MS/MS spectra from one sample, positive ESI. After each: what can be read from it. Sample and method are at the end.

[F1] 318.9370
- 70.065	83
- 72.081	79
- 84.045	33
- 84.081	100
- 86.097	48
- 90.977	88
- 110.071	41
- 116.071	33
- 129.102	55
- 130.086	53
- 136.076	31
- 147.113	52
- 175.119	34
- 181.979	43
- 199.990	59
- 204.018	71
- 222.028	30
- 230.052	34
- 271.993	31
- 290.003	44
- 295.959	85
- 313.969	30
Low-mass fragments fit 116.071 C5H10NO2+, 86.097 C5H12N+, 84.081 C5H10N+, 84.045 C4H6NO+, 72.081 C4H10N+, 70.065 C4H8N+. RT 0.3 min.

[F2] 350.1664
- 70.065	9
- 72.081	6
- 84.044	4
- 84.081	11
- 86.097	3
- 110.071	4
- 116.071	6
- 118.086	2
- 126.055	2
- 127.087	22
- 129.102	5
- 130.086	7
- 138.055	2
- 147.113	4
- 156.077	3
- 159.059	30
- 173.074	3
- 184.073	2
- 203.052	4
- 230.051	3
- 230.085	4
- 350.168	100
Low-mass fragments fit 118.086 C5H12NO2+, 116.071 C5H10NO2+, 86.097 C5H12N+, 84.081 C5H10N+, 84.044 C4H6NO+, 72.081 C4H10N+, 70.065 C4H8N+. RT 0.3 min.

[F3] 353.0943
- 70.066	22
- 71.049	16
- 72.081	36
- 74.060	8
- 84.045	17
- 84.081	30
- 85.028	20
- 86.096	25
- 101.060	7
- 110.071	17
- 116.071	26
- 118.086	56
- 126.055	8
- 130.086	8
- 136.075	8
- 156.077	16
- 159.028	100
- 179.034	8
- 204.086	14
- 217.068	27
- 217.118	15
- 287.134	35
Low-mass fragments fit 118.086 C5H12NO2+, 116.071 C5H10NO2+, 86.096 C5H12N+, 85.028 C4H5O2+, 84.081 C5H10N+, 84.045 C4H6NO+, 74.060 C3H8NO+, 72.081 C4H10N+, 70.066 C4H8N+. RT 0.3 min.

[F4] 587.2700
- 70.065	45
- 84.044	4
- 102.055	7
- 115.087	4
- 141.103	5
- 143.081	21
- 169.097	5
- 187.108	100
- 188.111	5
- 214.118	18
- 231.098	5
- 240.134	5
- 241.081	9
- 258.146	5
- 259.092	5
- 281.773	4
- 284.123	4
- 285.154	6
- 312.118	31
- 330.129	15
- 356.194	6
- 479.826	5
Likely formula C24H38N6O11 ([M+H]+, ion C24H39N6O11+). Class: Polypeptides. A better scan would help confirm this. Confidence 0.79. RT 0.5 min.
Assigned peaks: 70.065 C4H8N+; 84.044 C4H6NO+; 102.055 C4H8NO2+; 115.087 C5H11N2O+; 141.103 C7H13N2O+; 143.081 C6H11N2O2+; 169.097 C8H13N2O2+; 187.108 C8H15N2O3+; 214.118 C9H16N3O3+; 240.134 C11H18N3O3+; 241.081 C10H13N2O5+; 258.146 C11H20N3O4+; 312.118 C13H18N3O6+; 330.129 C13H20N3O7+
Chance of each structure for C24H38N6O11 [M+H]+: 0.14 CC(NC(=O)C1CCCN1C(=O)C(C)NC(=O)C(C)NC(=O)C(CCC(=O)O)NC(=O)C(N)CCC(=O)O)C(=O)O (in silico); 0.86 none of these

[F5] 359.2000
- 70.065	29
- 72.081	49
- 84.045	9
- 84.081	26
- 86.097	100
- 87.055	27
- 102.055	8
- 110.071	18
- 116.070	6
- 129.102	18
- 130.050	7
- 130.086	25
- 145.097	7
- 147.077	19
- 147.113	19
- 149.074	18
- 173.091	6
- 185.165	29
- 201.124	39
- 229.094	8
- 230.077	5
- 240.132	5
Ion formula probably C17H31N2O4S+. Confidence 0.50. RT 0.6 min.
Assigned peaks: 70.065 C4H8N+; 72.081 C4H10N+; 84.045 C4H6NO+; 84.081 C5H10N+; 86.097 C5H12N+; 87.055 C3H7N2O+; 102.055 C4H8NO2+; 116.070 C5H10NO2+; 129.102 C6H13N2O+; 130.050 C5H8NO3+; 130.086 C6H12NO2+; 145.097 C6H13N2O2+; 147.077 C5H11N2O3+; 147.113 C6H15N2O2+; 149.074 C5H13N2OS+; 173.091 C7H13N2O3+; 185.165 C10H21N2O+; 201.124 C9H17N2O3+

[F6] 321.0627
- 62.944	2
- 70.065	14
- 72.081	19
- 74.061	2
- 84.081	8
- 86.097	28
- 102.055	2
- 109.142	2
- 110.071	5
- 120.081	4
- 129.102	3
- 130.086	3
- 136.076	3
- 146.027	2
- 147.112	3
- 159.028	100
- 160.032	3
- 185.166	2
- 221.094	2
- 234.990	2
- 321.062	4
Tentatively 5'-Methylthioinosine, CSCC1OC(n2cnc3c(=O)[nH]cnc32)C(O)C1O or a related isomer (C11H14N4O4S, [M+Na]+). Confidence 0.56. RT 1.5 min.
Assigned peaks: 70.065 C4H8N+; 72.081 C4H10N+; 84.081 C5H10N+; 86.097 C5H12N+; 110.071 C5H8N3+; 159.028 C5H4N4NaO+; 321.062 C11H14N4NaO4S+ precursor
Chance of each structure for C11H14N4O4S [M+Na]+: 0.24 5'-Methylthioinosine, CSCC1OC(n2cnc3c(=O)[nH]cnc32)C(O)C1O; 0.06 CC1(n2cnc3c(=O)[nH]cnc32)OC(CO)C(O)C1S; 0.70 none of these

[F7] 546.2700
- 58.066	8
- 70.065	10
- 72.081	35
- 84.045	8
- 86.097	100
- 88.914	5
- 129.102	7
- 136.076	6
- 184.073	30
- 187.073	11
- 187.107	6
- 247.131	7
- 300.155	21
Low-mass fragments fit 136.076 C8H10NO+, 86.097 C5H12N+, 84.045 C4H6NO+, 72.081 C4H10N+, 70.065 C4H8N+, 58.066 C3H8N+. RT 1.7 min.

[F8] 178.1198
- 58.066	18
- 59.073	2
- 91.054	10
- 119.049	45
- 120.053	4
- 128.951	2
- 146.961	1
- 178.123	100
Likely formula C11H15NO ([M+H]+, ion C11H16NO+). Confidence 0.79. RT 2.2 min.
Assigned peaks: 58.066 C3H8N+; 91.054 C7H7+; 119.049 C8H7O+; 178.123 C11H16NO+ precursor

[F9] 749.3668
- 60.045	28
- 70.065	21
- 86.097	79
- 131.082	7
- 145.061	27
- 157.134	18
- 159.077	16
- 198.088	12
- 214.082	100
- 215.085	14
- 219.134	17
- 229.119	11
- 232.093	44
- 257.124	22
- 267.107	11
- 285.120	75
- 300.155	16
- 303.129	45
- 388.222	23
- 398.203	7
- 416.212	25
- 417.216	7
Ion formula probably C30H53N8O14+. Confidence 0.61. RT 2.3 min.
Assigned peaks: 60.045 C2H6NO+; 70.065 C4H8N+; 86.097 C5H12N+; 131.082 C5H11N2O2+; 145.061 C5H9N2O3+; 157.134 C8H17N2O+; 159.077 C6H11N2O3+; 198.088 C8H12N3O3+

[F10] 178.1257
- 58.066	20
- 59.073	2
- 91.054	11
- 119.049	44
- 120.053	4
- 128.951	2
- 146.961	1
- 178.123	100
Low-mass fragments fit 58.066 C3H8N+. RT 2.3 min.

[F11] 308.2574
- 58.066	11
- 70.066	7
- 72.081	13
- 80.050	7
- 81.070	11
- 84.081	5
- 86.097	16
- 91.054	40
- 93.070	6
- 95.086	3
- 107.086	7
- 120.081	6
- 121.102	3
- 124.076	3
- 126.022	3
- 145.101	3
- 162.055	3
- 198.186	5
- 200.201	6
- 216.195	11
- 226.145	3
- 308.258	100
Ion formula probably C19H34NO2+. Confidence 0.84. RT 2.4 min.
Assigned peaks: 58.066 C3H8N+; 70.066 C4H8N+; 72.081 C4H10N+; 80.050 C5H6N+; 81.070 C6H9+; 84.081 C5H10N+; 86.097 C5H12N+; 91.054 C7H7+; 93.070 C7H9+; 95.086 C7H11+; 107.086 C8H11+; 120.081 C8H10N+; 121.102 C9H13+; 124.076 C7H10NO+; 145.101 C11H13+; 198.186 C12H24NO+; 200.201 C12H26NO+; 216.195 C12H26NO2+; 308.258 C19H34NO2+ precursor
Chance of each structure for C19H30O2 [M+NH4]+: 0.07 androst-5-en-3beta,17beta-diol, CC12CCC(O)CC1=CCC1C2CCC2(C)C(O)CCC12; 0.05 Dihydrotestosterone, CC12CCC3C(CCC4CC(=O)CCC43C)C1CCC2O; 0.03 Androsterone, CC12CCC3C(CCC4CC(O)CCC43C)C1CCC2=O; 0.85 none of these

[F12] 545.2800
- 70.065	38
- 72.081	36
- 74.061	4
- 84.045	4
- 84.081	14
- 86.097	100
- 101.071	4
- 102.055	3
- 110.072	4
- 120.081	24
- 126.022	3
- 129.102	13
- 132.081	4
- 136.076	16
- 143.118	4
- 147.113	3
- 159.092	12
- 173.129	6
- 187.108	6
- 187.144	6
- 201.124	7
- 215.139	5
Low-mass fragments fit 120.081 C8H10N+, 86.097 C5H12N+, 84.081 C5H10N+, 72.081 C4H10N+, 70.065 C4H8N+. RT 2.6 min.

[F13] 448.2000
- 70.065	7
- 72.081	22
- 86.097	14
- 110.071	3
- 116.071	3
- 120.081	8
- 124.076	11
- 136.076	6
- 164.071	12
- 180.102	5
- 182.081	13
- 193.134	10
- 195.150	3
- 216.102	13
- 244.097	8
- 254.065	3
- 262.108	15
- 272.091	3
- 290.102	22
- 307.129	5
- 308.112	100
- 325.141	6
Low-mass fragments fit 120.081 C8H10N+, 86.097 C5H12N+, 72.081 C4H10N+, 70.065 C4H8N+. RT 2.7 min.

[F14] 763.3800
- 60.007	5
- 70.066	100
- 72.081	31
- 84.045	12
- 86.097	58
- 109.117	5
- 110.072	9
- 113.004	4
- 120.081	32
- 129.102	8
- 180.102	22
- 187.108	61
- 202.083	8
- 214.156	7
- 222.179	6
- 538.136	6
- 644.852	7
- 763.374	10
Likely formula C36H52N8O9 ([M+Na]+, ion C36H52N8NaO9+). Another ion of the same compound would help confirm this. Confidence 0.73. RT 2.8 min.
Assigned peaks: 60.007 CH2NO2+; 70.066 C4H8N+; 72.081 C4H10N+; 84.045 C4H6NO+; 86.097 C5H12N+; 110.072 C5H8N3+; 120.081 C8H10N+; 129.102 C6H13N2O+; 180.102 C10H14NO2+; 187.108 C8H15N2O3+; 763.374 C36H52N8NaO9+ precursor

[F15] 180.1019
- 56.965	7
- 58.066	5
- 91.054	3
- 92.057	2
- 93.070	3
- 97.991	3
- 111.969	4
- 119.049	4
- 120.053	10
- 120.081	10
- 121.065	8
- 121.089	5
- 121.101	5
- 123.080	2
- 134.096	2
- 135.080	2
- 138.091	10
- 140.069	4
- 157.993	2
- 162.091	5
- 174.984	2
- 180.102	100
Likely formula C10H13NO2 ([M+H]+, ion C10H14NO2+). Confidence 0.86. RT 2.8 min.
Assigned peaks: 58.066 C3H8N+; 91.054 C7H7+; 93.070 C7H9+; 119.049 C8H7O+; 120.081 C8H10N+; 121.065 C8H9O+; 121.089 C8H11N+•; 121.101 C9H13+; 123.080 C8H11O+; 134.096 C9H12N+; 135.080 C9H11O+; 138.091 C8H12NO+; 162.091 C10H12NO+; 180.102 C10H14NO2+ precursor

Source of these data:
Organism or sample type: Mus musculus
MS platform: Q Exactive
Preparation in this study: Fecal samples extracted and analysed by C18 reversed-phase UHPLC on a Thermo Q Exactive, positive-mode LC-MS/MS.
This injection: strain: C57BL/6N; medium: high-fat diet; treatment: control (no sleep disruption); method: C18 RP UHPLC, Q Exactive, positive mode; material: feces; time: day 4 of sleep disruption; latitude and longitude as deposited: 42.06 N, 87.67 W
Dataset: ONR MouseStudy
Keywords: Sleep Disruption
